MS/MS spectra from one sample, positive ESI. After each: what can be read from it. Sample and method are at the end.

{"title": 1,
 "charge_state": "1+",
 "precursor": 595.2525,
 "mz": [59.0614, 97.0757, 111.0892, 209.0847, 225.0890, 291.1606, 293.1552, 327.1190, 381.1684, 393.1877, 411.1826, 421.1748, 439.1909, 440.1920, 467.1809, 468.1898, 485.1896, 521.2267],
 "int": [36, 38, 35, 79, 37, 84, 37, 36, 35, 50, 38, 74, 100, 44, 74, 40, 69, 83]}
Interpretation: By mass alone: 97.0757 C5H9N2+, 59.0614 C2H7N2+. No formula scored well. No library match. Observed at 19.0 min.

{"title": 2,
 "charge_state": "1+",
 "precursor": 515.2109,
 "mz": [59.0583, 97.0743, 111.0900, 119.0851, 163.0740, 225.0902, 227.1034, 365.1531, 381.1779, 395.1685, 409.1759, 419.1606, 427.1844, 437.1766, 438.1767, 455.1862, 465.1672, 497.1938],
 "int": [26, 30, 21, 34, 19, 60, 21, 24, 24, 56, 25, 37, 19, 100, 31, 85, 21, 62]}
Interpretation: By mass alone: 119.0851 C9H11+. No formula scored well. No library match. Observed at 18.4 min.

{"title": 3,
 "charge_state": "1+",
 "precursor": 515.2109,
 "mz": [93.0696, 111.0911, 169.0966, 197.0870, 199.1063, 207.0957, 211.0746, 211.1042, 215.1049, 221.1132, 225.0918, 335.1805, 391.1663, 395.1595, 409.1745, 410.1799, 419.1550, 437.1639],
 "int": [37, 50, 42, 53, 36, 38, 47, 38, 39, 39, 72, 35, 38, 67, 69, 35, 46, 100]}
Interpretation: Mass differences fit C6H6 to 437.1639. By mass alone: 111.0911 C6H11N2+, 93.0696 C7H9+. Formula candidates: C21H37N2NaO9P+ (score 0.10, explains 100%). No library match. Observed at 18.4 min.

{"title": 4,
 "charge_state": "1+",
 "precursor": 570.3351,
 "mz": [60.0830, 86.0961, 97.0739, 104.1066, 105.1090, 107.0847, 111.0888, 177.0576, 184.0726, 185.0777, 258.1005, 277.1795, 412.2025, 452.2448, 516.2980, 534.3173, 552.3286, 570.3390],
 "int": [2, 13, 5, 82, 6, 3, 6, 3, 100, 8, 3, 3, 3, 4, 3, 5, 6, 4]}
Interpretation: Tentatively the lipid LPC 18:1;O3 (C26H52NO10P, [M+H]+). (p = 0.92). Observed at 19.4 min.
Peak assignments: 86.0961: C5H12N+ | 104.1066: C5H14NO+ | 184.0726: C5H15NO4P+ | 534.3173: C26H49NO8P+ loss of 2 H2O | 552.3286: C26H51NO9P+ loss of H2O | 570.3390: C26H53NO10P+ precursor

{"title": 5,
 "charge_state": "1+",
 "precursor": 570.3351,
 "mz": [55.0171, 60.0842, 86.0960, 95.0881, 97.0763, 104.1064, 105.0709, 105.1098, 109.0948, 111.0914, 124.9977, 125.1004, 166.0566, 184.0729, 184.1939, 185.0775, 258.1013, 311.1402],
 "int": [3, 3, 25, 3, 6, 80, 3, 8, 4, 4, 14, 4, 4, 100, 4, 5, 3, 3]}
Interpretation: Tentatively the lipid LPC 18:1;O3 (C26H52NO10P, [M+H]+). This scan alone may not settle the call. (p = 0.89). Observed at 19.4 min.
Peak assignments: 86.0960: C5H12N+ | 104.1064: C5H14NO+ | 184.0729: C5H15NO4P+

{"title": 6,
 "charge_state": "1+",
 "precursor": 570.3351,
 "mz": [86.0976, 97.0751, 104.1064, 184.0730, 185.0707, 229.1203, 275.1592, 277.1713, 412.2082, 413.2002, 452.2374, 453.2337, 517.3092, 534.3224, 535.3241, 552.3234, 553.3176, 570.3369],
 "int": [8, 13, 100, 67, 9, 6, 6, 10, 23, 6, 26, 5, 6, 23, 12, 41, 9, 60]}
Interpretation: Tentatively the lipid LPC 18:1;O3 (C26H52NO10P, [M+H]+). This scan alone may not settle the call. (p = 0.88). Observed at 19.4 min.
Peak assignments: 104.1064: C5H14NO+ | 184.0730: C5H15NO4P+ | 412.2082: C17H35NO8P+ | 452.2374: C20H39NO8P+ | 517.3092: C23H50O10P+ loss of C3H3N | 552.3234: C26H51NO9P+ loss of H2O | 570.3369: C26H53NO10P+ precursor

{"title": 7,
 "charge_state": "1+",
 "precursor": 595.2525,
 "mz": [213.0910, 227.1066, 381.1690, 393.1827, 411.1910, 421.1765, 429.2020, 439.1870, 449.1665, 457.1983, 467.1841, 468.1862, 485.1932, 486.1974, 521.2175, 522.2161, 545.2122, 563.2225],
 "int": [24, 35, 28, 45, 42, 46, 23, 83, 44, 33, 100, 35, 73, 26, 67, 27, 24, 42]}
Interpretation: No formula scored well. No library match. Observed at 19.1 min.

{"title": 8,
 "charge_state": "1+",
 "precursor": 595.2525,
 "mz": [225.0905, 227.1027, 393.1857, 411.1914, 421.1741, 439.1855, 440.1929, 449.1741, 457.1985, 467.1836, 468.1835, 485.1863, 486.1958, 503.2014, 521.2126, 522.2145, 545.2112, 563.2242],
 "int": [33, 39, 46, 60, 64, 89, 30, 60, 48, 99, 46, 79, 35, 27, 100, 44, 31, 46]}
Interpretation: Mass differences fit CH4O to 563.2242. No formula scored well. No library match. Observed at 19.1 min.

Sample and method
Source: Sarcandra hainanensis
Mass spectrometer: 6520B Q-TOF LC/MS
Sample: material: plant extract
Data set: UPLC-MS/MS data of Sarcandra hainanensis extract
